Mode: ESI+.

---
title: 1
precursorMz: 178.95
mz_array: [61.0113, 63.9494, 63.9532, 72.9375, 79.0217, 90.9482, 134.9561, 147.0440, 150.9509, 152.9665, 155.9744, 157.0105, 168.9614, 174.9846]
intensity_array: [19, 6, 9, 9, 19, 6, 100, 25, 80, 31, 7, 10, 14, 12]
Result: Reads as inorganic or metal-containing ion. Retention 1.7 min.

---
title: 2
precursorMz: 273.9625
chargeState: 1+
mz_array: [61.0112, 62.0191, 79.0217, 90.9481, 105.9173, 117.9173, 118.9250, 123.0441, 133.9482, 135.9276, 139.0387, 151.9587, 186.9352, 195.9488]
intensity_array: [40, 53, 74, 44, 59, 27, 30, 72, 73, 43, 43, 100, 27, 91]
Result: Reads as inorganic or metal-containing ion. Retention 1.7 min.

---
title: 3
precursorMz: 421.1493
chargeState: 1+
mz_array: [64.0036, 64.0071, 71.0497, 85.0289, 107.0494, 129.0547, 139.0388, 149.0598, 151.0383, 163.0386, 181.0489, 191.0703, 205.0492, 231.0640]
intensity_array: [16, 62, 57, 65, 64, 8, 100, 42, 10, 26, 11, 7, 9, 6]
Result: By mass alone: 139.0388 C7H7O3+, 129.0547 C6H9O3+, 107.0494 C7H7O+, 85.0289 C4H5O2+, 71.0497 C4H7O+. Retention 1.7 min.

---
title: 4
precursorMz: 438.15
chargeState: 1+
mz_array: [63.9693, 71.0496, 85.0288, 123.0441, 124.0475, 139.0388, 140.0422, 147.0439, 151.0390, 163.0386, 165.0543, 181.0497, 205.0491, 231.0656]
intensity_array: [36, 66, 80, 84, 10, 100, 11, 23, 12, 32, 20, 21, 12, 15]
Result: By mass alone: 139.0388 C7H7O3+, 123.0441 C7H7O2+, 85.0288 C4H5O2+, 71.0496 C4H7O+. Retention 1.7 min.

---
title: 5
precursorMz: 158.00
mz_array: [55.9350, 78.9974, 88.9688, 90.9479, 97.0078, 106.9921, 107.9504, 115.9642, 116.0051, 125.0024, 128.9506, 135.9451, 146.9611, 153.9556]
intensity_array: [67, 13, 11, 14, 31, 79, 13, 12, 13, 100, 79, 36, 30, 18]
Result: Reads as inorganic or metal-containing ion. Retention 1.7 min.

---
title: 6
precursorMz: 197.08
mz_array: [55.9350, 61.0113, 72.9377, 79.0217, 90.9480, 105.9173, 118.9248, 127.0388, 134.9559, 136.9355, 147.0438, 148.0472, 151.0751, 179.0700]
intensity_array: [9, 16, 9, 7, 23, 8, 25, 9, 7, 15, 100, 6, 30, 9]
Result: By mass alone: 127.0388 C6H7O3+. Retention 1.7 min.

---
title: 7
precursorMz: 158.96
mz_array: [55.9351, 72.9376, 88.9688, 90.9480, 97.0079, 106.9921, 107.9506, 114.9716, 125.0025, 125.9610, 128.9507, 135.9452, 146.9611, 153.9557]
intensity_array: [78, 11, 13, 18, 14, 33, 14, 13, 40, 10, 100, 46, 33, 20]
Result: Reads as inorganic or metal-containing ion. Retention 1.7 min.

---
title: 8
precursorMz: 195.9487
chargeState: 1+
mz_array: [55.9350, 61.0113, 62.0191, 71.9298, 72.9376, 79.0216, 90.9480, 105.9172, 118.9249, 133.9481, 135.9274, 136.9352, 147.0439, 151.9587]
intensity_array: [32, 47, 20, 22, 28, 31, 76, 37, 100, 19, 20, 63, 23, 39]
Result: Reads as inorganic or metal-containing ion. Retention 1.7 min.

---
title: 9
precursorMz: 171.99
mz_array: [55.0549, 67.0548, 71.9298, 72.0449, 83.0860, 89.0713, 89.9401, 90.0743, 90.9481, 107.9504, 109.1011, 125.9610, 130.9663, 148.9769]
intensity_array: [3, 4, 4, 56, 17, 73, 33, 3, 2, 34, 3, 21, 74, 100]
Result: Reads as inorganic or metal-containing ion. Retention 1.7 min.

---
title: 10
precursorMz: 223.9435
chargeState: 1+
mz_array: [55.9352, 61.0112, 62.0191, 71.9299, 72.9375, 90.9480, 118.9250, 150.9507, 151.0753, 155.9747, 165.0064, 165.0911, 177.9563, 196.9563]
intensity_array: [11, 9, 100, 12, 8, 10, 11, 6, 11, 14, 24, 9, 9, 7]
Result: Reads as inorganic or metal-containing ion. Retention 1.7 min.

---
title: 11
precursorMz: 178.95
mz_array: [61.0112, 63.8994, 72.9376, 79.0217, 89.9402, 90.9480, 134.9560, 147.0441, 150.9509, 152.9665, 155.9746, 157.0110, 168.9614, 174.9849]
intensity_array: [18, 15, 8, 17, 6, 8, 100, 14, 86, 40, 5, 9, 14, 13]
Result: Reads as inorganic or metal-containing ion. Retention 1.8 min.

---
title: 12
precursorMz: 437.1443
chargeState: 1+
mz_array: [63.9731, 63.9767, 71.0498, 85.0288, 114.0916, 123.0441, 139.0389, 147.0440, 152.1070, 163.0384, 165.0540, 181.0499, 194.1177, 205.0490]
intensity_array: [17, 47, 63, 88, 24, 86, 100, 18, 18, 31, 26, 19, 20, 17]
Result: By mass alone: 152.1070 C9H14NO+, 139.0389 C7H7O3+, 123.0441 C7H7O2+, 114.0916 C6H12NO+, 85.0288 C4H5O2+, 71.0498 C4H7O+. Retention 1.8 min.

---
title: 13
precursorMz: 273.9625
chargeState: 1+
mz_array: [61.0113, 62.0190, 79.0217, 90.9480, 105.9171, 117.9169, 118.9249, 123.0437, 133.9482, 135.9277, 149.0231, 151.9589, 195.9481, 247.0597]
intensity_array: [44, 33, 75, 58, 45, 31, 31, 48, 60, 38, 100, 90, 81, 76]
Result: Reads as inorganic or metal-containing ion. Retention 1.8 min.

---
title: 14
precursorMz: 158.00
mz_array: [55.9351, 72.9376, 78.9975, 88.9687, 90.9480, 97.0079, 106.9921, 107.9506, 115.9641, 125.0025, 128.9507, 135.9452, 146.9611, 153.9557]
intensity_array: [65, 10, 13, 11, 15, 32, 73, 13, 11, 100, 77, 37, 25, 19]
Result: Reads as inorganic or metal-containing ion. Retention 1.8 min.

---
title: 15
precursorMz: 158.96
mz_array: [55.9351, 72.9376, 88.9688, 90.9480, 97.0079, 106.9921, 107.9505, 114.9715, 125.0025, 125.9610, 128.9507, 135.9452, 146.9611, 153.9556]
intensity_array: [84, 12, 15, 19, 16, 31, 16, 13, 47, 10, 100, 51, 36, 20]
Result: Reads as inorganic or metal-containing ion. Retention 1.8 min.

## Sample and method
Source: Euphorbiaceae
Acquired on: Q-Exactive Plus
Preparation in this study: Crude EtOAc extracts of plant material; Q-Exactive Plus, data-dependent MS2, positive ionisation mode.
Setting: New Caledonia
Material: plant crude extract
Extract: ethyl acetate
Method: Q-Exactive Plus, ddMS2, positive mode
Dataset: New Caledonian Euphorbiaceae part1
Tags: euphorbiaceae, new-caledonia
MassIVE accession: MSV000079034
